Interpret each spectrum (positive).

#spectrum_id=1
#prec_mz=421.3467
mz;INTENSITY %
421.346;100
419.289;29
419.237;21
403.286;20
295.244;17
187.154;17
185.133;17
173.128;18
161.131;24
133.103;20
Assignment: Tentative composition C30H45O+. It comes off at 343 s.

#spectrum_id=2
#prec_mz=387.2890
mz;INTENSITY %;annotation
387.288;100;C25H39O3+ precursor
370.281;19;
369.278;97;C25H37O2+
355.258;15;
352.321;25;
337.253;22;C24H33O+
173.131;14;
161.131;24;
159.118;28;C12H15+
147.119;13;
Assignment: [M+H-2H2O]+ of C25H42O5; a weak lead is COC(=O)CCC(C)C1CCC2C3C(O)C(O)C4CC(O)CCC4(C)C3CCC12C or something close to it. Class: Steroids and steroid derivatives. Confidence 0.54. It comes off at 345 s.
Ranked candidates: COC(=O)CCC(C)C1CCC2C3C(O)C(O)C4CC(O)CCC4(C)C3CCC12C as [M+H-2H2O]+ (0.07); COC(=O)CCC(C)C1CCC2C3C(=O)CC4CC=CCC4(C)C3CCC12C as [M+H]+ (0.03); not listed (0.90)

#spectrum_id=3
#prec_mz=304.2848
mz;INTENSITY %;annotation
304.284;100;C17H38NO3+ precursor
302.277;2;
285.244;5;
256.267;2;
253.216;4;
235.207;3;
217.198;2;
122.082;19;C4H12NO3+
118.086;4;C5H12NO2+
85.102;2;C6H13+
Assignment: Tentative composition C17H38NO3+. Confidence 0.82. It comes off at 346 s.

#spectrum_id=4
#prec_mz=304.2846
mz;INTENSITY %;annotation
304.285;100;C17H38NO3+ precursor
302.268;4;
285.244;5;
256.266;4;
253.215;3;
235.201;3;
217.199;4;
122.081;23;C4H12NO3+
118.089;2;
102.055;3;C4H8NO2+
Assignment: Tentative composition C17H38NO3+. Confidence 0.84. It comes off at 347 s.

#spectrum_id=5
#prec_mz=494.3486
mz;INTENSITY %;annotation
494.348;100;C28H48NO6+ precursor
439.355;1;
435.275;5;C25H39O6+
334.244;5;
333.241;19;C21H33O3+
305.246;3;C20H33O2+
144.102;1;C7H14NO2+
123.117;2;C9H15+
123.044;14;C7H7O2+
85.029;5;C4H5O2+
Assignment: Tentative composition C28H48NO6+. This scan alone may not settle the call. Confidence 0.69. It comes off at 351 s.

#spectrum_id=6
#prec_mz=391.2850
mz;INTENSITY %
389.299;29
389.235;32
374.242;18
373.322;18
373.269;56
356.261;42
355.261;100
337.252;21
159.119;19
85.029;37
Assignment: The ion is C24H39O4+. It comes off at 353 s.

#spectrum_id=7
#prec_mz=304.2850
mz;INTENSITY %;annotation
304.285;100;C17H38NO3+ precursor
302.266;1;
286.275;1;C17H36NO2+
257.267;3;
256.264;22;C16H34NO+
122.081;2;C4H12NO3+
118.085;1;
Assignment: [M+H]+ of C17H37NO3; a weak lead is N,N-bis(2-hydroxyethyl)tridecan-1-amine oxide, CCCCCCCCCCCCC[N+]([O-])(CCO)CCO or something close to it. Confidence 0.52. It comes off at 354 s.
Ranked candidates for C17H37NO3 [M+H]+: N,N-bis(2-hydroxyethyl)tridecan-1-amine oxide, CCCCCCCCCCCCC[N+]([O-])(CCO)CCO (0.40); not listed (0.60)

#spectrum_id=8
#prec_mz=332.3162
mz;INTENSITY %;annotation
332.316;100;C19H42NO3+ precursor
288.150;6;
279.148;9;
277.215;3;
271.284;3;
270.279;39;C17H36NO+
270.231;3;
270.134;9;
191.071;4;
121.100;4;
Assignment: Tentative composition C19H42NO3+. Confidence 0.84. It comes off at 355 s.

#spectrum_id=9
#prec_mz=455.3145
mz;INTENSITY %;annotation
455.317;100;C29H43O4+ precursor
453.335;26;
437.304;70;C29H41O3+
428.850;35;
420.346;22;
289.183;22;
175.148;28;C13H19+
147.118;25;C11H15+
135.116;22;C10H15+
121.101;35;C9H13+
Assignment: Tentative composition C29H43O4+. Confidence 0.84. It comes off at 356 s.

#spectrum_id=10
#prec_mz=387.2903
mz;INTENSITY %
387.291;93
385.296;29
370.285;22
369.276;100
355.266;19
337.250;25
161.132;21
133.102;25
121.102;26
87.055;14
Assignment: The ion is C25H39O3+. It comes off at 358 s.

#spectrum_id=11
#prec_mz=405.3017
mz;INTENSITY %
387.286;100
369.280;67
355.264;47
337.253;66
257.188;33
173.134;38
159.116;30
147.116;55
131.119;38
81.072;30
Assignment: Tentative composition C25H41O4+. It comes off at 358 s.

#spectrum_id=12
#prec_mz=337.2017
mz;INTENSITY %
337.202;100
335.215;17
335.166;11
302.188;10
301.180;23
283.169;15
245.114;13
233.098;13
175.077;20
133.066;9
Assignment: Likely formula C19H28O5 ([M+H]+, ion C19H29O5+). It comes off at 359 s.

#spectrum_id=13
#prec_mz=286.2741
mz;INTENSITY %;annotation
286.273;100;C17H36NO2+ precursor
269.266;11;
268.264;73;C17H34NO+
123.116;3;
118.085;3;
100.075;3;C5H10NO+
86.060;3;C4H8NO+
Assignment: Likely formula C17H35NO2 ([M+H]+, ion C17H36NO2+). This scan alone may not settle the call. Confidence 0.78. It comes off at 359 s.
Ranked candidates for C17H35NO2 [M+H]+: 3-dehydro-15-methylhexadecasphinganine, CC(C)CCCCCCCCCCCC(=O)C(N)CO (0.09); not listed (0.91)

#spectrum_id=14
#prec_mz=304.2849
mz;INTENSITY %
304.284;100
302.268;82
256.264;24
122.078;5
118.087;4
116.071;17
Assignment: Tentative composition C17H38NO3+. It comes off at 361 s.

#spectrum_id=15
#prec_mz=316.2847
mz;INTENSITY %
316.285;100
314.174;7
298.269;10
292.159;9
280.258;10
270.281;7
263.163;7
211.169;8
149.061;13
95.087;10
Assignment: The ion is C18H38NO3+. It comes off at 361 s.

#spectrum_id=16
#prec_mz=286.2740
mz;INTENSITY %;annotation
286.274;100;C17H36NO2+ precursor
269.266;12;
268.263;76;C17H34NO+
Assignment: Likely formula C17H35NO2 ([M+H]+, ion C17H36NO2+). Confidence 0.85. It comes off at 362 s.

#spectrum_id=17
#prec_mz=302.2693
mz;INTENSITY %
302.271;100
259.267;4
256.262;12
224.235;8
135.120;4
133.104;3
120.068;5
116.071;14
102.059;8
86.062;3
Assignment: The ion is C17H36NO3+. It comes off at 362 s.

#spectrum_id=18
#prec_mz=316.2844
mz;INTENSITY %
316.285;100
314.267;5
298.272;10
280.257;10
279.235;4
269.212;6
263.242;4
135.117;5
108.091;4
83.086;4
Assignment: Tentative composition C18H38NO3+. It comes off at 362 s.

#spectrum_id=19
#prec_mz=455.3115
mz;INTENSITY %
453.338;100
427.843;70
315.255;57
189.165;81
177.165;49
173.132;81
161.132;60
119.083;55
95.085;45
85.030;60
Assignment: Small ions: 161.132 C12H17+, 85.030 C4H5O2+. Formula: undetermined. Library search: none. It comes off at 362 s.

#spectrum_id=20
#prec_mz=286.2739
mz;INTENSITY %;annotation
286.273;86;C17H36NO2+ precursor
269.269;11;
268.264;100;C17H34NO+
268.212;4;
100.077;5;C5H10NO+
Assignment: Likely formula C17H35NO2 ([M+H]+, ion C17H36NO2+). Confidence 0.87. It comes off at 364 s.
Ranked candidates for C17H35NO2 [M+H]+: 3-hydroxylauroyl amylamine, CCCCCCCCCC(O)CC(=O)NCCCCC (0.08); not listed (0.92)

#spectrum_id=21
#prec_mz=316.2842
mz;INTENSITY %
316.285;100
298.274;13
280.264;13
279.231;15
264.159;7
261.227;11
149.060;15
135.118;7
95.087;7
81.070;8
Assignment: Tentative composition C18H38NO3+. It comes off at 364 s.

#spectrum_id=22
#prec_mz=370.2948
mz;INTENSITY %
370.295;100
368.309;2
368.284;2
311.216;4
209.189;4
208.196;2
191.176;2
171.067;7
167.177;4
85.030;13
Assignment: Tentative composition C21H40NO4+. It comes off at 364 s.

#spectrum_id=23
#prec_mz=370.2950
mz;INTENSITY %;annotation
370.294;100;C21H40NO4+ precursor
368.311;3;
311.230;4;
209.188;2;
171.064;6;C8H11O4+
167.184;4;
111.116;3;C8H15+
97.100;4;C7H13+
85.028;15;C4H5O2+
83.087;4;
Assignment: Tentative composition C21H40NO4+. Confidence 0.84. It comes off at 365 s.

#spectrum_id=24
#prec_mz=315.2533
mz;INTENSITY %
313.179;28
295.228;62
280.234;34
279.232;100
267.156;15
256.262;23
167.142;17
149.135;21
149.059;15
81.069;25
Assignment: Likely formula C18H34O4 ([M+H]+, ion C18H35O4+). It comes off at 370 s.

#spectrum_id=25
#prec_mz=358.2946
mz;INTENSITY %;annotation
358.294;100;C20H40NO4+ precursor
356.279;4;
303.276;3;
299.224;10;C17H31O4+
208.995;3;
197.190;3;C13H25O+
133.099;3;
130.086;4;C6H12NO2+
85.029;31;C4H5O2+
84.082;4;C5H10N+
Assignment: Tentative composition C20H40NO4+. Confidence 0.75. It comes off at 370 s.

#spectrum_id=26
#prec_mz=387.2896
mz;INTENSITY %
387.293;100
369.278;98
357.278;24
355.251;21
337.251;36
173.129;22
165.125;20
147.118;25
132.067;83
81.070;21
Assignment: The ion is C25H39O3+. It comes off at 370 s.

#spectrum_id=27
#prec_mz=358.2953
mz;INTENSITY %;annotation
358.296;100;C20H40NO4+ precursor
356.271;2;
348.764;3;
305.241;2;
300.227;2;
299.231;5;
148.080;2;
144.100;3;
139.080;2;
85.030;29;C4H5O2+
Assignment: Tentative composition C20H40NO4+. Confidence 0.81. It comes off at 371 s.

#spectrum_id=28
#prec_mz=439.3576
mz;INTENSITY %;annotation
439.357;100;C30H47O2+ precursor
437.194;59;
421.346;25;C30H45O+
409.346;15;C29H45O+
215.179;23;C16H23+
203.181;16;C15H23+
191.177;17;
189.164;25;C14H21+
175.148;20;C13H19+
161.132;19;C12H17+
Assignment: The ion is C30H47O2+. Confidence 1.00. It comes off at 371 s.

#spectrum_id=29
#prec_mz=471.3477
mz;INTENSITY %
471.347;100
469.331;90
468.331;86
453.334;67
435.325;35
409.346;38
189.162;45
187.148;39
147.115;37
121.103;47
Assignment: The ion is C30H47O4+. It comes off at 371 s.

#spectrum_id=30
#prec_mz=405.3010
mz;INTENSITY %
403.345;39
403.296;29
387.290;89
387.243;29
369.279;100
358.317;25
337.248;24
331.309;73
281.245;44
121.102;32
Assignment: The ion is C25H41O4+. It comes off at 371 s.

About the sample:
Organism: Mus musculus
Acquired on: maXis
Study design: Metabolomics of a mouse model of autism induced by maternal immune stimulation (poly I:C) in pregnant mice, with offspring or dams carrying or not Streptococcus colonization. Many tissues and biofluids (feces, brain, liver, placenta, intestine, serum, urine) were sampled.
Treatment: saline, Streptococcus
Material: cecum
Dataset: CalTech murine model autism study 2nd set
